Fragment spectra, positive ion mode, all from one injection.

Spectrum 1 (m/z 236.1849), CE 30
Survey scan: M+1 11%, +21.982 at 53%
strong (>30%): 57.0709 [C4H9+ loss of C7H17NO4] 86.0973 159.0644 179.1066 190.1225 191.1435
medium (5-30%): 58.0660 59.0498 [C3H7O+ loss of C8H19NO3] 77.0480 83.0862 [C6H11+ loss of C5H15NO4] 84.9820 95.0854 [C7H11+ loss of C4H15NO4] 97.0645 [C6H9O+ loss of C5H17NO3] 101.0603 [C5H9O2+ loss of C6H17NO2] 105.0532 109.1014 [C8H13+ loss of C3H13NO4] 133.1011 [C10H13+ loss of CH13NO4] 142.1722 218.1537 219.0458
What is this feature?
The ion is C11H26NO4+. (p = 0.95). Observed at 9.8 min.

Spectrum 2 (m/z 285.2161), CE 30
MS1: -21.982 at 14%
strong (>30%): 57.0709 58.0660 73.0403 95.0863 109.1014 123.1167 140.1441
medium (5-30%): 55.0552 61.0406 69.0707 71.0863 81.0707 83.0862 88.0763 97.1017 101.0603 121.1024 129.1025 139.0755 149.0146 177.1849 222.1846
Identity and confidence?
Low-mass fragments fit 140.1441 C9H18N+, 129.1025 C6H13N2O+, 109.1014 C8H13+, 101.0603 C5H9O2+, 97.1017 C7H13+, 95.0863 C7H11+, 88.0763 C4H10NO+, 83.0862 C6H11+, 73.0403 C2H5N2O+. Observed at 10.5 min.

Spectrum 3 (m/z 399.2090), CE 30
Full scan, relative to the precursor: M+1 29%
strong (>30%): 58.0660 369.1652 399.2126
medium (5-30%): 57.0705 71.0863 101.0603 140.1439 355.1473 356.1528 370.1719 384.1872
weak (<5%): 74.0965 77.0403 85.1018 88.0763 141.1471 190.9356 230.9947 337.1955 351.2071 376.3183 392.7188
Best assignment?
Low-mass fragments fit 140.1439 C9H18N+, 101.0603 C5H9O2+, 88.0763 C4H10NO+, 85.1018 C6H13+, 74.0965 C4H12N+, 57.0705 C4H9+. Observed at 11.2 min.

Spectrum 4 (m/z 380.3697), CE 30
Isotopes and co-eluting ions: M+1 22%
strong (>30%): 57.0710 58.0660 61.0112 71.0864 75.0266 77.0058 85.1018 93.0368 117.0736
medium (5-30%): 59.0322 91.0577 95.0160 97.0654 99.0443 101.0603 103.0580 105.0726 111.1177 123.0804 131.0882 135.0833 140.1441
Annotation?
Low-mass fragments fit 140.1441 C9H18N+, 123.0804 C8H11O+, 111.1177 C8H15+, 101.0603 C5H9O2+, 99.0443 C5H7O2+, 97.0654 C6H9O+, 85.1018 C6H13+. Observed at 11.9 min.

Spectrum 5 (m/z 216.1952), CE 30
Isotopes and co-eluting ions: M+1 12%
strong (>30%): 83.0863 [C6H11+ loss of C6H15NO2] 97.1017 [C7H13+ loss of C5H13NO2] 163.1485 [C12H19+ loss of 2 H2O + NH3] 181.1584 [C12H21O+ loss of H2O + NH3]
medium (5-30%): 55.0552 [C4H7+ loss of C8H19NO2] 57.0706 [C4H9+ loss of C8H17NO2] 69.0708 [C5H9+ loss of C7H17NO2] 71.0864 [C5H11+ loss of C7H15NO2] 81.0707 [C6H9+ loss of C6H17NO2] 85.0653 [C5H9O+ loss of C7H17NO] 93.0708 [C7H9+ loss of C5H17NO2] 95.0863 [C7H11+ loss of C5H15NO2] 107.0859 [C8H11+ loss of C4H15NO2] 109.1014 [C8H13+ loss of C4H13NO2] 111.0810 [C7H11O+ loss of C5H15NO] 121.1011 [C9H13+ loss of C3H13NO2] 123.1165 [C9H15+ loss of C3H11NO2] 125.0967 135.1175 [C10H15+ loss of C2H11NO2] 139.1113 [C9H15O+ loss of C3H11NO] 198.1849 [C12H24NO+ loss of H2O] 216.1958 [C12H26NO2+ (precursor)]
Best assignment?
C12H26NO2+; most likely C12H25NO2 as [M+H]+. No structure assigned. (p = 0.88). Observed at 12.2 min.
Possible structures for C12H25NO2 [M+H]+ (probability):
  12-hydroxydodecanamide, NC(=O)CCCCCCCCCCCO: 16%
  12-Aminododecanoic acid, NCCCCCCCCCCCC(=O)O: 4%
  something else: 80%

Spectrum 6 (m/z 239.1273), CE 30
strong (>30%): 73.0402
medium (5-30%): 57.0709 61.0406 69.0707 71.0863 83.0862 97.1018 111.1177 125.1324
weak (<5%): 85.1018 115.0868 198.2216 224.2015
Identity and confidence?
The ion is C13H19O4+. A better scan would help confirm this. Some main peaks are unassigned, so the spectrum may be mixed. Observed at 12.2 min.

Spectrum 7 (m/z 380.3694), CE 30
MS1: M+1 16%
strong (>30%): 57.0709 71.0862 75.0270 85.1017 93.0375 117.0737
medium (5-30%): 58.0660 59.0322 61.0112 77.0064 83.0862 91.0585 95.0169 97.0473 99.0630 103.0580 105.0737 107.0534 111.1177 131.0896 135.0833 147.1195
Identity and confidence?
Low-mass fragments fit 111.1177 C8H15+, 85.1017 C6H13+, 83.0862 C6H11+, 71.0862 C5H11+. Observed at 12.7 min.

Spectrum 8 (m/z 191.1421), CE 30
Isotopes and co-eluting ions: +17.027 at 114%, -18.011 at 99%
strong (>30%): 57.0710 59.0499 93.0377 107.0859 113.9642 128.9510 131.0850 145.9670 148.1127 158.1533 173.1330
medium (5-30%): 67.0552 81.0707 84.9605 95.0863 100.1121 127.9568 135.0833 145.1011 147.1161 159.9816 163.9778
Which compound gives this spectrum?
Best ion formula, uncertain: C13H19O+. This spectrum alone may not be enough to confirm it. Observed at 12.9 min.

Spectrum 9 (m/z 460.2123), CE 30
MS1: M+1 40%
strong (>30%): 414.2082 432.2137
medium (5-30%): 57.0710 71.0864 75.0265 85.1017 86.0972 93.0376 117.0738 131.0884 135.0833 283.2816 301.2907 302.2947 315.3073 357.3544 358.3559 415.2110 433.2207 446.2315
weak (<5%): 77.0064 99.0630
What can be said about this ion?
Low-mass fragments fit 86.0972 C5H12N+, 85.1017 C6H13+. Commonly read as 86.0972 (leucine or isoleucine immonium), though other structures fit. Observed at 13.2 min.

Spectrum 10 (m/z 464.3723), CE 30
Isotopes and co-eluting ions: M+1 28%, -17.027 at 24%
strong (>30%): 59.0498 [C3H7O+] 83.0495 [C5H7O+] 89.0605
medium (5-30%): 55.0552 [C4H7+] 57.0709 [C4H9+] 71.0863 [C5H11+] 71.9971 84.0528 85.1018 [C6H13+] 97.0654 [C6H9O+] 115.0753 [C6H11O2+] 127.0759 [C7H11O2+] 142.1224 149.0233 [C8H5O3+] 193.9513 333.0758 413.0671 461.2537
What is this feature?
Best ion formula, uncertain: C28H50NO4+. (p = 0.52). Observed at 13.5 min.

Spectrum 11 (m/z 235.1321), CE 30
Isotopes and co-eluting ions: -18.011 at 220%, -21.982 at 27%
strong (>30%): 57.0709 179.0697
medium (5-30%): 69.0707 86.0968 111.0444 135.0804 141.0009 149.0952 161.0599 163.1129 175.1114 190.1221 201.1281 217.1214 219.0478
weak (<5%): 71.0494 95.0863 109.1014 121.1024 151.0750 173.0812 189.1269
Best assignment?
Losses from the precursor: C4H8 to 179.0697, C2H4O2 to 175.1114. Low-mass fragments fit 111.0444 C6H7O2+, 86.0968 C5H12N+. Commonly read as 86.0968 (leucine or isoleucine immonium), though other structures fit. Observed at 13.5 min.

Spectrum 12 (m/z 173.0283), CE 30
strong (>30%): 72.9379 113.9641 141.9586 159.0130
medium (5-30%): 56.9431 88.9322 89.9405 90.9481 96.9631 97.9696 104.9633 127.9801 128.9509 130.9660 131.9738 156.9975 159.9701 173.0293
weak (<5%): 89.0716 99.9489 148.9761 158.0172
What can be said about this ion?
Reads as inorganic or metal-containing ion. (p = 0.80). Observed at 13.7 min.

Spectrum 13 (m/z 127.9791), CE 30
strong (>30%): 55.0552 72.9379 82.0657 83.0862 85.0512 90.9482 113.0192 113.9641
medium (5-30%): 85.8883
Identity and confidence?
Reads as iron adduct ion (FeC3H6NO+). A better scan would help confirm this. (p = 0.92). Observed at 14.0 min.

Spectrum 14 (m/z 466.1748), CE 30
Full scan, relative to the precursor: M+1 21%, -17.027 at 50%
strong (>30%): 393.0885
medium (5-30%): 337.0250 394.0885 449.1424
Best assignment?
Candidate ion formulas, none certain: C28H24N3O4+ 0.74. If right, neutral C28H23N3O4, [M+H]+. Observed at 14.3 min.

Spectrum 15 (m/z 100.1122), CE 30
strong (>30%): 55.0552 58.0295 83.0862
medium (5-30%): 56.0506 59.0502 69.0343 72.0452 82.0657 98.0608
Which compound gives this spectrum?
Losses from the precursor: NH3 to 83.0862, C2H7N to 55.0552. Low-mass fragments fit 83.0862 C6H11+. Observed at 14.4 min.

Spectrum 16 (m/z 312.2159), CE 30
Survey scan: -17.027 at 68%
strong (>30%): 57.0709 [C4H9+] 73.0402 81.0707 [C6H9+] 83.0862 [C6H11+] 91.0552 [C7H7+] 95.0863 [C7H11+] 107.0859 [C8H11+] 109.1014 [C8H13+] 117.0738 121.1011 [C9H13+ loss of C8H17NO4] 123.1167 [C9H15+ loss of C8H15NO4] 135.1176 [C10H15+ loss of C7H15NO4] 149.1323 [C11H17+ loss of C6H13NO4] 165.0907 [C10H13O2+ loss of C7H17NO2] 203.1066 205.1954 [C15H25+ loss of C2H5NO4] 209.1173 [C12H17O3+ loss of C5H13NO] 237.1139 259.1676 277.1778 299.0628
medium (5-30%): 161.0967 [C11H13O+ loss of C6H17NO3]
Identity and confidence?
Best ion formula, uncertain: C17H30NO4+. (p = 0.83). Observed at 14.5 min.

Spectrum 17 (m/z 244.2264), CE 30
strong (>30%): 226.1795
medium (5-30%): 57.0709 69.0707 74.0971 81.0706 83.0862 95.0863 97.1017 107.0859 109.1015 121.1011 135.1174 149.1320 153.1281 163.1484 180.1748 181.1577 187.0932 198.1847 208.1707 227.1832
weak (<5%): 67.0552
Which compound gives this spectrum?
C14H30NO2+; most likely C14H29NO2 as [M+H]+. No structure assigned. Some main peaks are unassigned, so the spectrum may be mixed. Observed at 14.6 min.

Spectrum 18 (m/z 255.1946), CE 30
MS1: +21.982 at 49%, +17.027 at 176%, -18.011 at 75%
strong (>30%): 83.0861 [C6H11+ loss of C9H16O3] 95.0862 [C7H11+ loss of C8H16O3] 97.1018 [C7H13+ loss of C8H14O3] 109.1014 [C8H13+ loss of C7H14O3] 123.1166 [C9H15+ loss of C6H12O3] 226.1795
medium (5-30%): 55.0548 [C4H7+] 57.0709 [C4H9+ loss of C11H18O3] 69.0707 [C5H9+ loss of C10H18O3] 81.0707 [C6H9+ loss of C9H18O3] 85.0653 [C5H9O+ loss of C10H18O2] 87.0813 [C5H11O+ loss of C10H16O2] 121.1024 [C9H13+ loss of C6H14O3] 127.1126 [C8H15O+ loss of C7H12O2] 133.1011 [C10H13+ loss of C5H14O3] 137.1328 [C10H17+ loss of C5H10O3] 163.1486 [C12H19+ loss of C3H8O3] 180.1749 181.1584 [C12H21O+ loss of C3H6O2] 193.1952 [C14H25+ loss of CH2O3] 203.1808 229.9263
Annotation?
C15H27O3+; most likely C15H26O3 as [M+H]+. No structure assigned. (p = 0.84). Observed at 14.6 min.

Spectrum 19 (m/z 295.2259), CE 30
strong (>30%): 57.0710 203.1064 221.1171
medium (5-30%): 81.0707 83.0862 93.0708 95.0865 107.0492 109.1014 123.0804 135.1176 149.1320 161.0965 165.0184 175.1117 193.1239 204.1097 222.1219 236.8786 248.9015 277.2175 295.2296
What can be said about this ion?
C18H31O3+; most likely C18H30O3 as [M+H]+. No structure assigned. Observed at 14.7 min.

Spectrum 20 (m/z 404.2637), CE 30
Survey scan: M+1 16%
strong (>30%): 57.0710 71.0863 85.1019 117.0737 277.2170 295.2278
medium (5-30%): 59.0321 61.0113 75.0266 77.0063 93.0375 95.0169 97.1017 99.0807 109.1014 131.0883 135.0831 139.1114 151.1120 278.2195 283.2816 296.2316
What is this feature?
Low-mass fragments fit 151.1120 C10H15O+, 109.1014 C8H13+, 99.0807 C6H11O+, 97.1017 C7H13+, 85.1019 C6H13+. Observed at 15.0 min.

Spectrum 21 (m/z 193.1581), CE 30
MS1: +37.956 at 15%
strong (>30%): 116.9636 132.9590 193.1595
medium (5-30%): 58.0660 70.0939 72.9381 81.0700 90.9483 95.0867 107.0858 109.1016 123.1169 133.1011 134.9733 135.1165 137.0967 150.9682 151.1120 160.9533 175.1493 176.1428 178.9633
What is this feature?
The ion is C13H21O+. Possibly formed in the source. Some main peaks are unassigned, so the spectrum may be mixed. Observed at 15.1 min.

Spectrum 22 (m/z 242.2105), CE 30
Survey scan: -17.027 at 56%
strong (>30%): 95.0863 [C7H11+ loss of C7H17NO2] 109.1015 [C8H13+ loss of C6H15NO2] 210.1857 [C13H24NO+ loss of CH4O] 242.2125 [C14H28NO2+ (precursor)]
medium (5-30%): 55.0551 [C4H7+ loss of C10H21NO2] 67.0554 [C5H7+ loss of C9H21NO2] 69.0708 [C5H9+ loss of C9H19NO2] 70.0473 71.0500 [C4H7O+ loss of C10H21NO] 73.0403 81.0707 [C6H9+ loss of C8H19NO2] 83.0863 [C6H11+ loss of C8H17NO2] 93.0707 [C7H9+ loss of C7H19NO2] 97.1017 [C7H13+ loss of C7H15NO2] 107.0859 [C8H11+ loss of C6H17NO2] 119.0851 [C9H11+ loss of C5H17NO2] 121.1010 [C9H13+ loss of C5H15NO2] 123.1168 [C9H15+ loss of C5H13NO2] 133.1012 [C10H13+ loss of C4H15NO2] 149.1322 [C11H17+ loss of C3H11NO2] 175.1489 [C13H19+ loss of CH9NO2] 225.1861 [C14H25O2+ loss of NH3]
Which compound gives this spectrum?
Tentatively methyl (Z)-13-aminotridec-8-enoate, COC(=O)CCCCCCC=CCCCCN or a related isomer (C14H27NO2, [M+H]+). (p = 0.52). Observed at 15.3 min.
Possible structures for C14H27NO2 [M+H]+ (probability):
  methyl (Z)-13-aminotridec-8-enoate, COC(=O)CCCCCCC=CCCCCN: 52%
  something else: 48%

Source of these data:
Sample origin: Homo sapiens
Instrument: Agilent 6545 QTOF
Strain: MDA-MB-231
Genotype: control (empty vector)
Material: breast cancer cells
Extract: 80% methanol
Run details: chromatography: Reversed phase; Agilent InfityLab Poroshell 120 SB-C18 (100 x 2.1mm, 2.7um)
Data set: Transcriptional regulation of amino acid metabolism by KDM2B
